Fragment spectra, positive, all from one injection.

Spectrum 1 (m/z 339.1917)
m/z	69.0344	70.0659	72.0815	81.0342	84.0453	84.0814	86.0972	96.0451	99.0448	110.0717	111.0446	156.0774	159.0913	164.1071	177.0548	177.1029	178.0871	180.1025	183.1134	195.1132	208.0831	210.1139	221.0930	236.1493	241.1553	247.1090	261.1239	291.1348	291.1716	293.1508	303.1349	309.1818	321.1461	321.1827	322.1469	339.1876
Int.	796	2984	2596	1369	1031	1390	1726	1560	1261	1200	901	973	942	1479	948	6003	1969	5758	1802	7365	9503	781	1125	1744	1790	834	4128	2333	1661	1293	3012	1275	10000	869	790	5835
label	C4H5O+	C4H8N+	C4H10N+	C5H5O+	C4H6NO+	C5H10N+	C5H12N+	C5H6NO+	C5H7O2+	-	C6H7O2+	-	-	C10H14NO+	C10H9O3+	C10H13N2O+	C10H12NO2+	C10H14NO2+	C9H15N2O2+	C10H15N2O2+	-	C11H16NO3+	C11H13N2O3+	-	C12H21N2O3+ loss of C5H6O2	-	C14H17N2O3+ loss of C3H10O2	C15H19N2O4+ loss of C2H8O	C16H23N2O3+ loss of CH4O2	C15H21N2O4+ loss of C2H6O	-	C16H25N2O4+ loss of CH2O	-	C17H25N2O4+ loss of H2O	-	-
Call: Best ion formula, uncertain: C17H27N2O5+. The call may need more than this one scan. Confidence 0.74. RT = 6.6 min

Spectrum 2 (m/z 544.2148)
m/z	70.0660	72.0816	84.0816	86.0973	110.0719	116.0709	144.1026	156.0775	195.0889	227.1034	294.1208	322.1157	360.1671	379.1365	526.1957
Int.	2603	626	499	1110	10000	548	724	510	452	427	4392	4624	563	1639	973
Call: Small ions: 156.0775 C6H10N3O2+, 144.1026 C7H14NO2+, 116.0709 C5H10NO2+, 110.0719 C5H8N3+, 86.0973 C5H12N+, 72.0816 C4H10N+, 70.0660 C4H8N+. RT = 6.6 min

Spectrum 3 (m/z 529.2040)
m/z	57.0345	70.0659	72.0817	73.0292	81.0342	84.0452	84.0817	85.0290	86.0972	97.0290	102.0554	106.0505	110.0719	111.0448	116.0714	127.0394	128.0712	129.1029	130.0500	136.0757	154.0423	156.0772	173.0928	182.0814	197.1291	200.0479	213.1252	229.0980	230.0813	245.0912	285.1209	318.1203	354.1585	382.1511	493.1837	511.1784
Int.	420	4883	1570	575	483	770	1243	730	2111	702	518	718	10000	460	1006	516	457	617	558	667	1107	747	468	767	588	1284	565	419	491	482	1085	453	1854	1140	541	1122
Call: Small ions: 156.0772 C6H10N3O2+, 130.0500 C5H8NO3+, 129.1029 C6H13N2O+, 127.0394 C6H7O3+, 116.0714 C5H10NO2+, 110.0719 C5H8N3+, 106.0505 C3H8NO3+, 102.0554 C4H8NO2+, 97.0290 C5H5O2+, 86.0972 C5H12N+, 85.0290 C4H5O2+, 84.0817 C5H10N+, 84.0452 C4H6NO+, 73.0292 C3H5O2+, 72.0817 C4H10N+, 70.0659 C4H8N+. RT = 6.6 min

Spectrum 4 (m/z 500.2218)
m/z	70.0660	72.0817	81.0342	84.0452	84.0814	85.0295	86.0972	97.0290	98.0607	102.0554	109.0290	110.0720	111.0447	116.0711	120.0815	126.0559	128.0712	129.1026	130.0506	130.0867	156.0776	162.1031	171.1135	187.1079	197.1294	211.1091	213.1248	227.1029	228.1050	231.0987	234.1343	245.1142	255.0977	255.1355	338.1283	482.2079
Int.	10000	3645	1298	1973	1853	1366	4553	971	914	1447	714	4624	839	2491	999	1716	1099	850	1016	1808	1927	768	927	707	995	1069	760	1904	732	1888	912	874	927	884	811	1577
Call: Formula candidates: C22H34N3O10+, score 0.15. Small ions: 171.1135 C8H15N2O2+, 162.1031 C9H12N3+, 156.0776 C6H10N3O2+, 130.0867 C6H12NO2+, 130.0506 C5H8NO3+, 129.1026 C6H13N2O+, 128.0712 C6H10NO2+, 126.0559 C6H8NO2+, 120.0815 C8H10N+, 116.0711 C5H10NO2+, 111.0447 C6H7O2+, 110.0720 C5H8N3+, 109.0290 C6H5O2+, 102.0554 C4H8NO2+, 98.0607 C5H8NO+, 97.0290 C5H5O2+, 86.0972 C5H12N+, 84.0814 C5H10N+, 84.0452 C4H6NO+, 81.0342 C5H5O+, 72.0817 C4H10N+, 70.0660 C4H8N+. RT = 6.6 min

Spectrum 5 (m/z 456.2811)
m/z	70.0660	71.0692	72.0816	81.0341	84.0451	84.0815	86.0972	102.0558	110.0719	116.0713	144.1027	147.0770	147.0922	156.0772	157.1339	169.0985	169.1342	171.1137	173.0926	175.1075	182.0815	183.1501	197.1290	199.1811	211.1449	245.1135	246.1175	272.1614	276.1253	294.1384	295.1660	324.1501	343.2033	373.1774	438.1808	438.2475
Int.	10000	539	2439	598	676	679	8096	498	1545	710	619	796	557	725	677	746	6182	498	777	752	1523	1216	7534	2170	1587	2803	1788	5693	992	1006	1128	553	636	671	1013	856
label	C4H8N+	-	C4H10N+	C5H5O+	C4H6NO+	C5H10N+	C5H12N+	C4H8NO2+	C5H8N3+	C5H10NO2+	C7H14NO2+	C5H11N2O3+	C9H11N2+	C6H10N3O2+	C8H17N2O+	C8H13N2O2+	C9H17N2O+	C8H15N2O2+	C7H13N2O3+	-	C9H12NO3+	C10H19N2O+	C10H17N2O2+	C11H23N2O+	C11H19N2O2+	C10H17N2O5+	-	C12H22N3O4+	-	C18H18N2O2+•	C15H23N2O4+	-	C20H27N2O3+	-	-	-
Call: Best ion formula, uncertain: C21H38N5O6+. Confidence 0.72. RT = 6.6 min

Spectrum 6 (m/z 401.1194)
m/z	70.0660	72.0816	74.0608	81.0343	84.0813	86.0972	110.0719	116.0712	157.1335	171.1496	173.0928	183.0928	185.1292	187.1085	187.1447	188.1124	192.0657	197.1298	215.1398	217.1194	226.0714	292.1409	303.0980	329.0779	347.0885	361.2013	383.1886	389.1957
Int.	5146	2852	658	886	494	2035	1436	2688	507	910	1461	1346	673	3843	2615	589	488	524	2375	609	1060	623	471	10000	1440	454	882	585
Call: Formula candidates: C16H21N2O10+, score 0.70. If right, neutral C16H20N2O10, [M+H]+. Assuming C16H21N2O10+: main product ions: 347.0885 C16H15N2O7+, 329.0779 C16H13N2O6+, 303.0980 C15H15N2O5+, 226.0714 C10H12NO5+, 217.1194 C9H17N2O4+, 197.1298 C10H17N2O2+, 192.0657 C10H10NO3+, 187.1085 C8H15N2O3+, 185.1292 C9H17N2O2+, 183.0928 C12H11N2+, 173.0928 C7H13N2O3+, 157.1335 C8H17N2O+, 116.0712 C5H10NO2+, 86.0972 C5H12N+, 84.0813 C5H10N+, 81.0343 C5H5O+, 74.0608 C3H8NO+, 72.0816 C4H10N+, 70.0660 C4H8N+. Losses from the precursor: 3 H2O to 347.0885. RT = 6.6 min

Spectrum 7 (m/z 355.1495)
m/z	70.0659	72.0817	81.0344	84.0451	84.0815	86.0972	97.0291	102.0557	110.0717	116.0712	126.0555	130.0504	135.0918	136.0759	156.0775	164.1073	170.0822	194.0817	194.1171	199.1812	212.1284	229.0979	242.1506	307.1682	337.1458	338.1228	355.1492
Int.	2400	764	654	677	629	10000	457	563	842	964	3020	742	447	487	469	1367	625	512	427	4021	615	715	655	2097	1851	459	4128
label	C4H8N+	C4H10N+	C5H5O+	C4H6NO+	C5H10N+	C5H12N+	C5H5O2+	C4H8NO2+	-	C5H10NO2+	C6H8NO2+	C5H8NO3+	C8H11N2+	C8H10NO+	-	C10H14NO+	C8H12NO3+	C10H12NO3+	-	-	C11H18NO3+	C13H13N2O2+	-	-	-	-	precursor
Call: C16H23N2O7+; most likely C16H22N2O7 as [M+H]+. No structure assigned. This scan alone may not settle the call. Confidence 0.89. RT = 6.6 min

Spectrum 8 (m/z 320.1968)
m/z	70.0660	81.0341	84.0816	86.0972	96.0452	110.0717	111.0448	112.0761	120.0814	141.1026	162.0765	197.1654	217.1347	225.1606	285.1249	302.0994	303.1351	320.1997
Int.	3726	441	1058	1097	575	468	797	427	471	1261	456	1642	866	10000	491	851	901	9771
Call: Formula candidates: C17H26N3O3+, score 0.58. If right, neutral C17H25N3O3, [M+H]+. Assuming C17H26N3O3+: assigned ions: 225.1606 C12H21N2O2+, 217.1347 C13H17N2O+, 197.1654 C11H21N2O+, 141.1026 C7H13N2O+, 120.0814 C8H10N+, 112.0761 C6H10NO+, 111.0448 C6H7O2+, 110.0717 C5H8N3+, 96.0452 C5H6NO+, 86.0972 C5H12N+, 84.0816 C5H10N+, 81.0341 C5H5O+, 70.0660 C4H8N+. RT = 6.6 min

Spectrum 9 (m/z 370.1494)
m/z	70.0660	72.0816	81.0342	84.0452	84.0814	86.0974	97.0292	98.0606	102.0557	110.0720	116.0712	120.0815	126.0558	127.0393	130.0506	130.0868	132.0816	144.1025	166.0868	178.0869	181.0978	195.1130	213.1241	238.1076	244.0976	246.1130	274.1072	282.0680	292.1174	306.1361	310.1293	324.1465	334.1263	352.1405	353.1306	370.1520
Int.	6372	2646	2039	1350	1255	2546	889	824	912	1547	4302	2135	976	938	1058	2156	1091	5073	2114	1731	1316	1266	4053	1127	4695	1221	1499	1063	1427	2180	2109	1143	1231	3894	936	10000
label	C4H8N+	C4H10N+	C5H5O+	C4H6NO+	C5H10N+	C5H12N+	C5H5O2+	C5H8NO+	C4H8NO2+	-	C5H10NO2+	C8H10N+	C6H8NO2+	C6H7O3+	C5H8NO3+	C6H12NO2+	C9H10N+	C7H14NO2+	C9H12NO2+	C10H12NO2+	-	-	-	C12H16NO4+	C14H14NO3+	C14H16NO3+	-	-	-	C16H20NO5+ loss of CH2O2 + H2O	C15H20NO6+ loss of C2H4O2	C16H22NO6+ loss of CH2O2	-	C17H22NO7+ loss of H2O	-	precursor
Call: C17H24NO8+; most likely C17H23NO8 as [M+H]+. No structure assigned. Confidence 0.84. RT = 6.6 min

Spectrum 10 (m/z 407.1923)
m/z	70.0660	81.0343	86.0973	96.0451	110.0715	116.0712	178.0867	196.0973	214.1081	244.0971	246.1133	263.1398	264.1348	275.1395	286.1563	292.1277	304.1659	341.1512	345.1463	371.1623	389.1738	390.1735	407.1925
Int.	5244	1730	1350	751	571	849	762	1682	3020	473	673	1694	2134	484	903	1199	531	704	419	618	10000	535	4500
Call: Small ions: 116.0712 C5H10NO2+, 110.0715 C5H8N3+, 96.0451 C5H6NO+, 86.0973 C5H12N+, 81.0343 C5H5O+, 70.0660 C4H8N+. RT = 6.6 min

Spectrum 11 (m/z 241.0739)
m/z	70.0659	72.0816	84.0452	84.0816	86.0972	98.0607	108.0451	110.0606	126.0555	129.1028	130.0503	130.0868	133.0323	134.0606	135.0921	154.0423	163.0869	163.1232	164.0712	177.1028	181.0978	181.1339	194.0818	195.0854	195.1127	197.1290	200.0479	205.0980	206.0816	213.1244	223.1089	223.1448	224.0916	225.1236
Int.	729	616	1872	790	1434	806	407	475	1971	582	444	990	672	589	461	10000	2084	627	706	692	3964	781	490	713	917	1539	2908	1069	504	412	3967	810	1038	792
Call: Losses from the precursor: HCl to 205.0980. Small ions: 129.1028 C6H13N2O+, 126.0555 C6H8NO2+, 98.0607 C5H8NO+, 86.0972 C5H12N+, 84.0816 C5H10N+, 84.0452 C4H6NO+, 72.0816 C4H10N+, 70.0659 C4H8N+. RT = 6.6 min

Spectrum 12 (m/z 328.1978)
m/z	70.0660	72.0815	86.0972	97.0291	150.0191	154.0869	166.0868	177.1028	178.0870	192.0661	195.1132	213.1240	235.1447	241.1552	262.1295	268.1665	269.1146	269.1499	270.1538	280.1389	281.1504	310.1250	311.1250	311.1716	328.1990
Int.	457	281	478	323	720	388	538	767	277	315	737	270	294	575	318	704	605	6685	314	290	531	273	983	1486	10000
label	C4H8N+	C4H10N+	C5H12N+	C5H5O2+	C7H4NO3+	C8H12NO2+	C9H12NO2+	C10H13N2O+	C10H12NO2+	-	C10H15N2O2+	C10H17N2O3+	C13H19N2O2+ loss of CH7N3O2	C12H21N2O3+ loss of C2H5N3O	-	C13H22N3O3+ loss of CH4N2O	-	C13H21N2O4+ loss of CH5N3	-	-	-	-	-	C14H23N4O4+ loss of NH3	precursor
Call: Best ion formula, uncertain: C14H26N5O4+. The call may need more than this one scan. Confidence 0.69. RT = 6.6 min.
Candidates for C14H25N5O4 [M+H]+, with the chance of each: NCCCCC(NC(=O)C1CCCN1C=O)C(=O)NCC(N)=O (in silico) (0.14); something else (0.86)

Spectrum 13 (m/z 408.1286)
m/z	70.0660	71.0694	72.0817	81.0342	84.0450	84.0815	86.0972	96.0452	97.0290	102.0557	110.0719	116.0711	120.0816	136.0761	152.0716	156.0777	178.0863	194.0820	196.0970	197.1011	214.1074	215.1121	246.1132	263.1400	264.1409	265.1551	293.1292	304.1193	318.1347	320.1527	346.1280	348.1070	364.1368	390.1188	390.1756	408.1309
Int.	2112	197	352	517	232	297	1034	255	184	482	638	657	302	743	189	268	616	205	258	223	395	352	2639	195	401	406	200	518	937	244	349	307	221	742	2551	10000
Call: Losses from the precursor: H2O to 390.1188. Small ions: 156.0777 C6H10N3O2+, 152.0716 C8H10NO2+, 136.0761 C8H10NO+, 120.0816 C8H10N+, 116.0711 C5H10NO2+, 110.0719 C5H8N3+, 102.0557 C4H8NO2+, 97.0290 C5H5O2+, 96.0452 C5H6NO+, 86.0972 C5H12N+, 84.0815 C5H10N+, 84.0450 C4H6NO+, 81.0342 C5H5O+, 72.0817 C4H10N+, 70.0660 C4H8N+. RT = 6.6 min

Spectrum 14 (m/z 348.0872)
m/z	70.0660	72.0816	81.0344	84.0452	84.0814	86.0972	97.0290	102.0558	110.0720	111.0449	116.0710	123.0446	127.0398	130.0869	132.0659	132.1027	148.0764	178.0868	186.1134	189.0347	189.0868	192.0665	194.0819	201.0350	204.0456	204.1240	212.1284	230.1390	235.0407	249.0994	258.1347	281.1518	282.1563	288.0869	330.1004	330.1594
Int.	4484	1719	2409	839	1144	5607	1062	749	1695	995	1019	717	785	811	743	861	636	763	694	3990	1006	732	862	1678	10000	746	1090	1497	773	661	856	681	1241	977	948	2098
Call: Formula candidates: C20H14NO5+, score 0.53. Assuming C20H14NO5+: main product ions: 127.0398 C6H7O3+, 123.0446 C7H7O2+, 111.0449 C6H7O2+, 97.0290 C5H5O2+, 84.0452 C4H6NO+, 81.0344 C5H5O+. RT = 6.6 min

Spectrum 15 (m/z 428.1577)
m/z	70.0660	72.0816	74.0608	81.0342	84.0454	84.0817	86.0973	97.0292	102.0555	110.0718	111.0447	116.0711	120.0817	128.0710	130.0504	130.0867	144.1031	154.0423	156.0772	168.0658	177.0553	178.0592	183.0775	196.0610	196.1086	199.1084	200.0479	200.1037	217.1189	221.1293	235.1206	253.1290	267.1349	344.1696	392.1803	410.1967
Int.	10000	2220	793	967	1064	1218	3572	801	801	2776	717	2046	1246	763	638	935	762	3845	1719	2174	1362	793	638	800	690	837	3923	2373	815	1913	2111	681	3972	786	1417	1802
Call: Formula candidates: C23H23N3NaO4+, score 0.08. Small ions: 156.0772 C6H10N3O2+, 144.1031 C7H14NO2+, 130.0867 C6H12NO2+, 130.0504 C5H8NO3+, 128.0710 C6H10NO2+, 120.0817 C8H10N+, 116.0711 C5H10NO2+, 111.0447 C6H7O2+, 110.0718 C5H8N3+, 102.0555 C4H8NO2+, 97.0292 C5H5O2+, 86.0973 C5H12N+, 84.0817 C5H10N+, 81.0342 C5H5O+, 74.0608 C3H8NO+, 72.0816 C4H10N+, 70.0660 C4H8N+. RT = 6.6 min

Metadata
Source given for the study: cereal vinegar sediment (food)
Acquired on: Q Exactive HF-X
Sample: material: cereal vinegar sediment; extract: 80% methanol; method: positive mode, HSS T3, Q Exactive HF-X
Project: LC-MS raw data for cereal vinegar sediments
